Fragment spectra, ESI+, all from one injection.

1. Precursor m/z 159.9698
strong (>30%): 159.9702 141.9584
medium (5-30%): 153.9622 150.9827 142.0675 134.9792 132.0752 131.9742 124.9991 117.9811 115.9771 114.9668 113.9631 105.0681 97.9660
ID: Ion formula probably C4H2NO4S+. A better scan would help confirm this. Observed at 27 s.

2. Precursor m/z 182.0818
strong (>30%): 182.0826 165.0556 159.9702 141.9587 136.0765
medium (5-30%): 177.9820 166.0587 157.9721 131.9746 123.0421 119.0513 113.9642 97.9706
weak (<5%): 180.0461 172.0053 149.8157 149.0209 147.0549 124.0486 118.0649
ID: Composition C9H12NO3+; not identified further. Some main peaks are unassigned, so the spectrum may be mixed. Observed at 29 s.

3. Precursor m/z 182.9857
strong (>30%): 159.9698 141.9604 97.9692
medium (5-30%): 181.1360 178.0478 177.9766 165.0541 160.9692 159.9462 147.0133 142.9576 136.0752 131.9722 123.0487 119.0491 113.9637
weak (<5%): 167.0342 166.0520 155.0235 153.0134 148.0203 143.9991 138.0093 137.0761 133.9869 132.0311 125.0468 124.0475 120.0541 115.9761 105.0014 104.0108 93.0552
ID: Reads as inorganic or metal-containing ion. (p = 0.80). Observed at 25 s.

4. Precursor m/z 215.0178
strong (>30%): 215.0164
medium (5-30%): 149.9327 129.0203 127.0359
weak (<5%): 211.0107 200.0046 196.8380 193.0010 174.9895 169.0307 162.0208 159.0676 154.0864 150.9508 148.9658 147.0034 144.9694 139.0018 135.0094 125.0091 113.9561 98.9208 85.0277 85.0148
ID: Ion formula probably C6H8NaO7+. This ion alone may not settle the call. Observed at 20 s.

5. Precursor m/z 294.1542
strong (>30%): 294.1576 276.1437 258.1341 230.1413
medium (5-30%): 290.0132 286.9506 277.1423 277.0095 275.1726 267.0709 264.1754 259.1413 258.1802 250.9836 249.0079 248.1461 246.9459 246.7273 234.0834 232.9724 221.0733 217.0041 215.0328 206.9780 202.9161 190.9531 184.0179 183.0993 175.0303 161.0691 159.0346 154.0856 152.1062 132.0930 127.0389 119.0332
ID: C12H24NO7+; most likely C12H23NO7 as [M+H]+. No structure assigned. A better scan would help confirm this. (p = 0.78). Observed at 29 s.
Annotated peaks: 294.1576 = precursor; 276.1437 = C12H22NO6+ (loss of H2O); 258.1341 = C12H20NO5+ (loss of 2 H2O); 154.0856 = C8H12NO2+; 152.1062 = C9H14NO+; 127.0389 = C6H7O3+; 119.0332 = C4H7O4+

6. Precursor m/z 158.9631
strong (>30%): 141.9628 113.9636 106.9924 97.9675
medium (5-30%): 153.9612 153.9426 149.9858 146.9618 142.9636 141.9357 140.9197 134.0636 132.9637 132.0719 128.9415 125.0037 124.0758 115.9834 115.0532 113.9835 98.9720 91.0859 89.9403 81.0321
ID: Reads as inorganic or metal-containing ion. A better scan would help confirm this. (p = 0.60). Observed at 38 s.

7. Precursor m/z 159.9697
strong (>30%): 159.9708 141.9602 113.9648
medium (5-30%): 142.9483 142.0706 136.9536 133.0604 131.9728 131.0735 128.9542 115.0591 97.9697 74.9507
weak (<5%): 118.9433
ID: Reads as inorganic or metal-containing ion. (p = 0.80). Observed at 26 s.

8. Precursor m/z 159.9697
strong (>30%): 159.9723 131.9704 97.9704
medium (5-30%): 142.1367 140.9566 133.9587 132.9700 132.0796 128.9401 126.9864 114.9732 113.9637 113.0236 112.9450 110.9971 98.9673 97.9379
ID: Losses from the precursor: CH2O2 to 113.9637. No formula scored well. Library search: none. Observed at 28 s.

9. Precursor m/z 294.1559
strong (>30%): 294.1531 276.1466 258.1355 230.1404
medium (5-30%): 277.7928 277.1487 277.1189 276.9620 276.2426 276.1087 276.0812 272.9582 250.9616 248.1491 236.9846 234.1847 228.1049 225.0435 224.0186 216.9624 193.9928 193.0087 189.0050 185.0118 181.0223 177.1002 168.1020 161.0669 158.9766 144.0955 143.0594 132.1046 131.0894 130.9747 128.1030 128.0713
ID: C12H24NO7+; most likely C12H23NO7 as [M+H]+. No structure assigned. (p = 0.83). Observed at 31 s.
Annotated peaks: 294.1531 = precursor; 276.1466 = C12H22NO6+ (loss of H2O); 258.1355 = C12H20NO5+ (loss of 2 H2O); 248.1491 = C11H22NO5+ (loss of CH2O2); 230.1404 = C11H20NO4+ (loss of CH2O2 + H2O); 168.1020 = C9H14NO2+; 128.0713 = C6H10NO2+

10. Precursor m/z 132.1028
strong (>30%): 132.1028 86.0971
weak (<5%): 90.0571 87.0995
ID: [M+H]+ of C6H13NO2; a weak lead is Leucine, CC(C)CC(N)C(=O)O or something close to it. Class: Carboxylic acids and derivatives. (p = 0.63). Observed at 20 s.
Annotated peaks: 132.1028 = precursor; 86.0971 = C5H12N+ (loss of CH2O2)
Possible structures for C6H13NO2 [M+H]+ (probability): Leucine, CC(C)CC(N)C(=O)O 0.63; Isoleucine, CCC(C)C(N)C(=O)O 0.05; none of these 0.32

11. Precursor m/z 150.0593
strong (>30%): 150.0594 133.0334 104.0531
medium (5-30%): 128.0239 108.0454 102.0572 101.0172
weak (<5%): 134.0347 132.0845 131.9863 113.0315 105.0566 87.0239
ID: Likely Methionine, CSCCC(N)C(=O)O (C5H11NO2S, [M+H]+). A better scan would help confirm this. (p = 0.74). Observed at 21 s.
Annotated peaks: 150.0594 = precursor; 133.0334 = C5H9O2S+ (loss of NH3); 104.0531 = C4H10NS+ (loss of CH2O2)
Possible structures for C5H11NO2S [M+H]+ (probability): Methionine, CSCCC(N)C(=O)O 0.74; none of these 0.26

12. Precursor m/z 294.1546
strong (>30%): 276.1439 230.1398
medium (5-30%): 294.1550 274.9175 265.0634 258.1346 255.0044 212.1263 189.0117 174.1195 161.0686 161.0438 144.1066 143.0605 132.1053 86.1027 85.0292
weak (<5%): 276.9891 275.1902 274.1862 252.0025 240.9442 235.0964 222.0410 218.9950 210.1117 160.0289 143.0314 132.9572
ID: C12H24NO7+; most likely C12H23NO7 as [M+H]+. No structure assigned. (p = 0.84). Observed at 32 s.
Annotated peaks: 294.1550 = precursor; 276.1439 = C12H22NO6+ (loss of H2O); 258.1346 = C12H20NO5+ (loss of 2 H2O); 230.1398 = C11H20NO4+ (loss of CH2O2 + H2O); 161.0438 = C6H9O5+; 85.0292 = C4H5O2+

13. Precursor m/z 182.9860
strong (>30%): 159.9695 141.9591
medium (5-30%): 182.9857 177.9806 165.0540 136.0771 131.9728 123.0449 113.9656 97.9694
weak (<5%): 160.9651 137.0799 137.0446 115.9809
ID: Reads as inorganic or metal-containing ion. (p = 0.80). Observed at 27 s.

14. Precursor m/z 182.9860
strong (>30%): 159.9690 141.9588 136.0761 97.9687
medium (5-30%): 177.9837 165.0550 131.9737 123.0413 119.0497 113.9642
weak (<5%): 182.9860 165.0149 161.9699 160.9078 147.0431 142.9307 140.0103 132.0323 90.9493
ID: Reads as inorganic or metal-containing ion. (p = 0.80). Observed at 27 s.

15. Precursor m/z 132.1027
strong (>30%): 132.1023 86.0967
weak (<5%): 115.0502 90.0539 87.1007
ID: [M+H]+ of C6H13NO2; a weak lead is Leucine, CC(C)CC(N)C(=O)O or something close to it. Class: Carboxylic acids and derivatives. (p = 0.63). Observed at 19 s.
Annotated peaks: 132.1023 = precursor; 90.0539 = C3H8NO2+ (loss of C3H6); 86.0967 = C5H12N+ (loss of CH2O2)
Possible structures for C6H13NO2 [M+H]+ (probability): Leucine, CC(C)CC(N)C(=O)O 0.63; Isoleucine, CCC(C)C(N)C(=O)O 0.05; none of these 0.32

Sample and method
Organism: Mus musculus
Acquired on: Bruker impact HD (Q-TOF)
Time: embryonic day 17.5
Material: serum
Study: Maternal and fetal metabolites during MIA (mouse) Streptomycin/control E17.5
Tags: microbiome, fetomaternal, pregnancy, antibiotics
